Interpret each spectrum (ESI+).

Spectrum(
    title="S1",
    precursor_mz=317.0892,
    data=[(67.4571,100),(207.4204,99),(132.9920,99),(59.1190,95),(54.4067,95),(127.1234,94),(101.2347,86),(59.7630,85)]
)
Best ion formula, uncertain: C14H18KN2O4+. Another ion of the same compound would help confirm this. Some main peaks are unassigned, so the spectrum may be mixed. tR 5.7 min. Collision energy 50.

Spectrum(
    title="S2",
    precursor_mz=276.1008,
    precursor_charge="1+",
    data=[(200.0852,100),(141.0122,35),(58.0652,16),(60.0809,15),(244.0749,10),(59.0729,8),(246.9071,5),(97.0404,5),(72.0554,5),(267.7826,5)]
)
Precursor loses CH4O to 244.0749. Low-mass fragments fit 60.0809 C3H10N+, 58.0652 C3H8N+. tR 5.6 min. Collision energy 50.

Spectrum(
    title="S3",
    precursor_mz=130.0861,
    data=[(84.0806,100,"C5H10N+"),(130.0862,38,"C6H12NO2+ precursor"),(57.0699,17,"C4H9+"),(74.0965,13,"C4H12N+"),(58.0507,4),(76.1068,3)]
)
Likely formula C6H11NO2 ([M+H]+, ion C6H12NO2+). The spectrum may be mixed. tR 5.7 min. Collision energy 50.
Candidates for C6H11NO2 [M+H]+, with the chance of each: cycloleucine, NC1(C(=O)O)CCCC1 (0.37); other (0.63)

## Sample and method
Source: Homo sapiens (uninfected)
Instrument: Thermo Orbitrap Exploris 240
This injection: material: red blood cells; time: 12 h; dose: 41 µM; health: uninfected; chromatography: HILIC; Atlantis Premier BEH Z-HILIC (100 x 2.1mm, 1.7um)
Study: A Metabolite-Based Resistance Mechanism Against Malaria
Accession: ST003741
